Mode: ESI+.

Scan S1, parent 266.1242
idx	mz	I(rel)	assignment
1	248.1127	893	C10H18NO6+
2	230.1019	825	C10H16NO5+
3	221.0937	228
4	217.1057	223
5	212.0920	489	C10H14NO4+
6	207.1095	226
7	194.0804	287	C10H12NO3+
8	182.0810	221	C9H12NO3+
9	179.1205	221
10	166.0865	237	C9H12NO2+
11	166.0363	226
12	164.0705	421	C9H10NO2+
13	161.1109	465
14	155.0168	315
15	147.0923	235
16	146.0841	235
17	138.0549	371	C7H8NO2+
18	134.0740	348
19	129.0723	301
20	128.0706	447	C6H10NO2+
21	122.0724	341	C8H10O+•
22	116.0714	435	C5H10NO2+
23	112.0814	209
24	110.0593	254	C6H8NO+
25	98.0601	999	C5H8NO+
26	97.0291	588	C5H5O2+
27	95.0612	214
28	87.0437	291	C4H7O2+
Interpretation: Tentative composition C10H20NO7+. Estimated probability 0.82. Retention 0.3 min.

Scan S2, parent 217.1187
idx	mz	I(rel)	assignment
1	199.1075	177	C9H15N2O3+
2	181.0972	107	C9H13N2O2+
3	173.1092	151
4	151.0893	148
5	147.0971	85
6	142.0527	91
7	140.0360	86
8	139.0869	87	C7H11N2O+
9	138.0777	108	C7H10N2O+•
10	135.0911	165	C8H11N2+
11	134.1002	78
12	133.0838	147
13	132.0656	85	C5H10NO3+
14	122.0820	161	C4H12NO3+
15	121.0765	217	C7H9N2+
16	112.0880	87
17	111.1008	86
18	109.0760	999	C6H9N2+
19	108.0660	78	C3H10NO3+
20	108.0433	77	C6H6NO+
21	107.0658	150
22	100.1100	194
23	96.0712	121
24	95.0556	91
25	95.0129	86	C5H3O2+
26	94.0656	83	C6H8N+
27	87.0431	91	C4H7O2+
28	84.0820	95
Interpretation: Ion C9H17N2O4+, likely [M+H]+ of C9H16N2O4; structure open. Estimated probability 0.73. Retention 0.4 min.

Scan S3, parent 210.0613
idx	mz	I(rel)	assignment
1	193.1057	93
2	191.1182	139
3	163.1187	62
4	161.1080	76
5	157.0151	71
6	152.0913	50
7	149.1057	236
8	149.0689	73
9	147.0882	62
10	146.0578	59
11	140.0052	80
12	139.0024	999
13	137.1071	73
14	136.1026	60
15	135.0902	56
16	132.0701	53
17	130.0204	104
18	129.0173	263	C5H5O4+
19	122.0819	105
20	121.0739	98
21	120.0689	50
22	115.0018	144	C4H3O4+
23	112.0067	49
24	111.0069	750	C5H3O3+
25	109.0741	78
26	108.0804	50
27	107.0606	73
28	105.0243	49
Interpretation: [M+NH4]+ of C6H8O7, probably Citric acid, O=C(O)CC(O)(CC(=O)O)C(=O)O. Class: Carboxylic acids and derivatives. Estimated probability 0.72. Retention 0.5 min.
Chance of each structure for C6H8O7 [M+NH4]+: Citric acid, O=C(O)CC(O)(CC(=O)O)C(=O)O (72%); 2-(dioxiran-3-ylmethyl)-2-hydroxybutanedioic acid, O=C(O)CC(O)(CC1OO1)C(=O)O (4%); 2-[(3R)-3,5,5-trihydroxy-2-oxooxolan-3-yl]acetic acid, O=C(O)CC1(O)CC(O)(O)OC1=O (3%); 2-(1-hydroperoxyethenyl)-2-hydroxybutanedioic acid, C=C(OO)C(O)(CC(=O)O)C(=O)O (3%); none of these (18%)

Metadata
Species: Solanum tuberosum
MS platform: maXis Impact
Method: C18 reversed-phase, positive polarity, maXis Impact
Strain: Atlantic
Treatment: Chips
Flesh color: White
Material: potato tuber
Project: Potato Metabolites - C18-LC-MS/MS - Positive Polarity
Keywords: Potato metabolites
Accession: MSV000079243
